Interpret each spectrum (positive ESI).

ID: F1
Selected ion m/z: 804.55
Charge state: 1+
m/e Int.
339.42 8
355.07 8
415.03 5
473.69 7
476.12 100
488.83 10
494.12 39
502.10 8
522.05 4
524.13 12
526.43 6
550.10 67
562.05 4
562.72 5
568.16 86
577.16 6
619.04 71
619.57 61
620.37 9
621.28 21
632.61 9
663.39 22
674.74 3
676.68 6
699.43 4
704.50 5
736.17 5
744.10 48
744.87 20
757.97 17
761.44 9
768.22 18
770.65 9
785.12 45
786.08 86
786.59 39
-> Best ion formula, uncertain: C46H79NO8P+. RT 18.3 min.

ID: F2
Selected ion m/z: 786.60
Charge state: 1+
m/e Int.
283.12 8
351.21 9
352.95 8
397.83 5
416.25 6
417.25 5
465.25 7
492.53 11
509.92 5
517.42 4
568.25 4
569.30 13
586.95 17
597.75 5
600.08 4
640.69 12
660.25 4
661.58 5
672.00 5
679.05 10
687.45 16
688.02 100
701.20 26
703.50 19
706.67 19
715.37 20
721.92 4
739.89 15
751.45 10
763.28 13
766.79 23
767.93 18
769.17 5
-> Best ion formula, uncertain: C44H85NO8P+. RT 54.6 min.

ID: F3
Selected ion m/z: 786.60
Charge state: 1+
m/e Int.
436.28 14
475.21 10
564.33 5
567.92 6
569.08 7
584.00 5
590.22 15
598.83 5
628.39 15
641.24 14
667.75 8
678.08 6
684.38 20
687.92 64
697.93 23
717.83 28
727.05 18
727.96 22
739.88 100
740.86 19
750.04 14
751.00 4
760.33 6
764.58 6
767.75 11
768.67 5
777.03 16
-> Best ion formula, uncertain: C44H85NO8P+. RT 70.3 min.

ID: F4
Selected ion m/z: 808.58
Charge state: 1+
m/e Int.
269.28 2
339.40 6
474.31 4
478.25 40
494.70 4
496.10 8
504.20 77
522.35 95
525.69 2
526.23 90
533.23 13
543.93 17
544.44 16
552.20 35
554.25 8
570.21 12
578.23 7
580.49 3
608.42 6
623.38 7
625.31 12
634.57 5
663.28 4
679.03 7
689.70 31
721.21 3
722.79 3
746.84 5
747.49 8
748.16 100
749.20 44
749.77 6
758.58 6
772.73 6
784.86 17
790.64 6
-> Best ion formula, uncertain: C46H83NO8P+. RT 22.2 min.

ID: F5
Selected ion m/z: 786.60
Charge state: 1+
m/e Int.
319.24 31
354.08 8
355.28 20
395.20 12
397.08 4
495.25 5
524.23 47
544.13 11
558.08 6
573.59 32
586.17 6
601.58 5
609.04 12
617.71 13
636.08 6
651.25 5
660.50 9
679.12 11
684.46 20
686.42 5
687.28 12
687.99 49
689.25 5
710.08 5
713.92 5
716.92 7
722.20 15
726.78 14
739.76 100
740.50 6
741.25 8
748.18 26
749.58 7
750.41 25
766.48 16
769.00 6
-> Best ion formula, uncertain: C44H85NO8P+. RT 63.1 min.

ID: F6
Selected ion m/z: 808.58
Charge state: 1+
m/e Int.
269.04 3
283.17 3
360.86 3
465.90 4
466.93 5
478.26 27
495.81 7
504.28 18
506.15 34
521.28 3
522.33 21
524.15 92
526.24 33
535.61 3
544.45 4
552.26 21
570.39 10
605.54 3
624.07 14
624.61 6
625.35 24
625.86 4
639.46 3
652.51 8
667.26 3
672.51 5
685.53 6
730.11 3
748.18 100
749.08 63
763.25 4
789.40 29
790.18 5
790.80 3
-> Best ion formula, uncertain: C46H83NO8P+. RT 22.7 min.

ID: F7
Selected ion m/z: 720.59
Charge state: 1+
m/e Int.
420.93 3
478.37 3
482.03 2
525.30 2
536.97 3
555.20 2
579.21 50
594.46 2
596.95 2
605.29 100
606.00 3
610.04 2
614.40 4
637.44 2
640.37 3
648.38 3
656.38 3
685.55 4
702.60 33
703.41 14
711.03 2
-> Best ion formula, uncertain: C40H83NO7P+. RT 28.8 min.

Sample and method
Species: Homo sapiens
Preparation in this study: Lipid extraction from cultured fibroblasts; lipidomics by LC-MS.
Genotype: PEX11 knockdown
Material: fibroblast cells
Treatment: mock infection
Project: MetaboLights MTBLS652 - GNPS Infection-Induced Peroxisome Biogenesis Is a Metabolic Strategy for Herpesvirus Replication
MassIVE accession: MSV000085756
